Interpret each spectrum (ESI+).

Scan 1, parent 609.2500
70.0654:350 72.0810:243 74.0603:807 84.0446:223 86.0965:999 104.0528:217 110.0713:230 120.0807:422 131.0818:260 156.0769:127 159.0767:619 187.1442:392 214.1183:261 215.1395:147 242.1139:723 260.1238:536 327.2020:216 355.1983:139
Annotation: Small ions: 159.0767 C6H11N2O3+, 156.0769 C6H10N3O2+, 131.0818 C5H11N2O2+, 120.0807 C8H10N+, 110.0713 C5H8N3+, 86.0965 C5H12N+, 84.0446 C4H6NO+, 74.0603 C3H8NO+, 72.0810 C4H10N+, 70.0654 C4H8N+. Observed at 1.8 min.

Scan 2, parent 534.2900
70.0655:454[C4H8N+] 72.0811:333[C4H10N+] 74.0604:57[C3H8NO+] 84.0445:89[C4H6NO+] 84.0809:117[C5H10N+] 86.0966:999[C5H12N+] 87.0997:46 104.0528:48 110.0713:200[C5H8N3+] 120.0808:187[C8H10N+] 129.1023:166 143.1182:55[C7H15N2O+] 159.0916:146[C10H11N2+] 173.1288:56[C8H17N2O2+] 199.1805:51[C11H23N2O+] 201.1233:59[C9H17N2O3+] 258.1599:66[C15H20N3O+] 259.1638:77
Annotation: Ion formula probably C26H40N5O7+. A better scan would help confirm this. Observed at 3.1 min.

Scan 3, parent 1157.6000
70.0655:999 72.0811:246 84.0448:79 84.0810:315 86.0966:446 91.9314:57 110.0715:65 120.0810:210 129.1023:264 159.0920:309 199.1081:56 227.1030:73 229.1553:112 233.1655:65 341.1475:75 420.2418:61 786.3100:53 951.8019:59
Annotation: Small ions: 159.0920 C10H11N2+, 120.0810 C8H10N+, 110.0715 C5H8N3+, 86.0966 C5H12N+, 84.0810 C5H10N+, 84.0448 C4H6NO+, 72.0811 C4H10N+, 70.0655 C4H8N+. Observed at 3.8 min.

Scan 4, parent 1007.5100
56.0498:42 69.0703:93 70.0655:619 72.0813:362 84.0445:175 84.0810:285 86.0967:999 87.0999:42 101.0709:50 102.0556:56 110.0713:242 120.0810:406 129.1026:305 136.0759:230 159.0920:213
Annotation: Small ions: 159.0920 C10H11N2+, 136.0759 C8H10NO+, 120.0810 C8H10N+, 110.0713 C5H8N3+, 102.0556 C4H8NO2+, 101.0709 C4H9N2O+, 86.0967 C5H12N+, 84.0810 C5H10N+, 84.0445 C4H6NO+, 72.0813 C4H10N+, 70.0655 C4H8N+, 69.0703 C5H9+. Observed at 4.3 min.

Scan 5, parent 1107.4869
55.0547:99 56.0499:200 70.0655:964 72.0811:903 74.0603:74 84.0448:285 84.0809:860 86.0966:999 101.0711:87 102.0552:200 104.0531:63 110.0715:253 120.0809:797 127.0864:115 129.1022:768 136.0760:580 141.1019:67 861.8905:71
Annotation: Small ions: 136.0760 C8H10NO+, 120.0809 C8H10N+, 110.0715 C5H8N3+, 102.0552 C4H8NO2+, 101.0711 C4H9N2O+, 86.0966 C5H12N+, 84.0809 C5H10N+, 84.0448 C4H6NO+, 74.0603 C3H8NO+, 72.0811 C4H10N+, 70.0655 C4H8N+, 56.0499 C3H6N+, 55.0547 C4H7+. Observed at 4.4 min.

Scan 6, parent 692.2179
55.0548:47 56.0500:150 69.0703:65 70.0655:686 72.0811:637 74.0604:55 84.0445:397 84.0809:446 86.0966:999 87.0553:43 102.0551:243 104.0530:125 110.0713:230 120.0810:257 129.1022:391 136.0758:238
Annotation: Small ions: 136.0758 C8H10NO+, 120.0810 C8H10N+, 110.0713 C5H8N3+, 102.0551 C4H8NO2+, 86.0966 C5H12N+, 84.0809 C5H10N+, 84.0445 C4H6NO+, 74.0604 C3H8NO+, 72.0811 C4H10N+, 70.0655 C4H8N+, 69.0703 C5H9+, 56.0500 C3H6N+. Observed at 4.5 min.

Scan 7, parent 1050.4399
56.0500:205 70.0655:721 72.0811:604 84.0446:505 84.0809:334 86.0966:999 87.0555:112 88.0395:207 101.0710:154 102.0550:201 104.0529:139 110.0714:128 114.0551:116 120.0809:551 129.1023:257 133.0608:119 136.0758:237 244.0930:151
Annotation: Small ions: 136.0758 C8H10NO+, 120.0809 C8H10N+, 114.0551 C5H8NO2+, 110.0714 C5H8N3+, 102.0550 C4H8NO2+, 101.0710 C4H9N2O+, 88.0395 C3H6NO2+, 87.0555 C3H7N2O+, 86.0966 C5H12N+, 84.0809 C5H10N+, 84.0446 C4H6NO+, 72.0811 C4H10N+, 70.0655 C4H8N+, 56.0500 C3H6N+. Observed at 4.8 min.

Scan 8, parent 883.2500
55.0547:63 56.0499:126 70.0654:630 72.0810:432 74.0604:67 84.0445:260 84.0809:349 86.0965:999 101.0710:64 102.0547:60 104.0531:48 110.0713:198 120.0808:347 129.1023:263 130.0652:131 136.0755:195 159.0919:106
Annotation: Small ions: 159.0919 C10H11N2+, 130.0652 C9H8N+, 120.0808 C8H10N+, 110.0713 C5H8N3+, 102.0547 C4H8NO2+, 101.0710 C4H9N2O+, 86.0965 C5H12N+, 84.0809 C5H10N+, 84.0445 C4H6NO+, 74.0604 C3H8NO+, 72.0810 C4H10N+, 70.0654 C4H8N+, 56.0499 C3H6N+, 55.0547 C4H7+. Observed at 5.3 min.

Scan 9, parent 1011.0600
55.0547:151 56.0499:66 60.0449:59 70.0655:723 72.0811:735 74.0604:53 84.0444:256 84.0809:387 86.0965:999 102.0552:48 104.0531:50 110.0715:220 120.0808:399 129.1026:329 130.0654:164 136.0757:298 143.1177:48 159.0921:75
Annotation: Small ions: 159.0921 C10H11N2+, 136.0757 C8H10NO+, 130.0654 C9H8N+, 120.0808 C8H10N+, 110.0715 C5H8N3+, 86.0965 C5H12N+, 84.0809 C5H10N+, 84.0444 C4H6NO+, 74.0604 C3H8NO+, 72.0811 C4H10N+, 70.0655 C4H8N+, 60.0449 C2H6NO+, 56.0499 C3H6N+, 55.0547 C4H7+. Observed at 5.6 min.

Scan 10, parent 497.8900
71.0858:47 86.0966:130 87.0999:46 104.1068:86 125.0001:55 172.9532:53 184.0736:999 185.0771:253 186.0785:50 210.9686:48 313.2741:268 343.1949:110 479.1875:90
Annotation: Small ions: 104.1068 C5H14NO+, 86.0966 C5H12N+. Observed at 6.0 min.

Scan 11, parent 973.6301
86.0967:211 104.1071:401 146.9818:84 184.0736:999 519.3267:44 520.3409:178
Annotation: Small ions: 104.1071 C5H14NO+, 86.0967 C5H12N+. Observed at 6.2 min.

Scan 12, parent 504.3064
112.9510:41 120.9666:80 172.9526:50 195.0017:63 202.9405:50 240.9548:86 242.9584:54 333.1451:55[C13H27NaO6P+ (C10H21NO lost)] 335.1690:70 336.1674:84 341.3052:386[C21H41O3+ (C2H7NNaO4P lost)] 443.2503:340 461.2650:999[C21H43NaO7P+ (C2H5N lost)] 462.2701:61 485.0962:46 504.3065:99[precursor]
Annotation: Probably LPE 18:0, C23H48NO7P, as [M+Na]+. A better scan would help confirm this. Observed at 7.0 min.

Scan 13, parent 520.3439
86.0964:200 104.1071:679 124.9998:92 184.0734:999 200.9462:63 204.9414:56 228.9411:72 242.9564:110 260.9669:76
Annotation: Small ions: 104.1071 C5H14NO+, 86.0964 C5H12N+. Observed at 7.2 min.

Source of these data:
Source: Mus musculus
Mass spectrometer: Q Exactive
Material: duodenum
Method: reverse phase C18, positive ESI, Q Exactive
Extract: methanol-water (1:1)
Title: ABX 3D Mouse Plates 1-16
Accession: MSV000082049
